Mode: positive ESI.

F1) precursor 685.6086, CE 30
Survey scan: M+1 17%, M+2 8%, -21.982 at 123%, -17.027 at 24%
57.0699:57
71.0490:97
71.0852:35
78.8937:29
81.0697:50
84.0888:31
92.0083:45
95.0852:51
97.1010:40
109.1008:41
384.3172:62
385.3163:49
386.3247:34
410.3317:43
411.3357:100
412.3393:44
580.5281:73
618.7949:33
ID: Ion formula probably C40H81N2O6+. Another ion of the same compound would help confirm this. Estimated probability 0.89. RT = 1354 s.
Peak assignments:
57.0699 C4H9+
71.0490 C4H7O+
71.0852 C5H11+
81.0697 C6H9+
95.0852 C7H11+
97.1010 C7H13+
109.1008 C8H13+
386.3247 C22H44NO4+
580.5281 C36H70NO4+

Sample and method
Organism: Mus musculus
Acquired on: Thermo Q Exactive Orbitrap
This injection: time: 96 h; strain: 3T3-L1; dose: 100 uM; cobalamin: 500 nM; treatment: iso-FA 16:0[D7] tracer; material: differentiated adipocytes (cultured cells); genotype: Bckdha knockout
Dataset: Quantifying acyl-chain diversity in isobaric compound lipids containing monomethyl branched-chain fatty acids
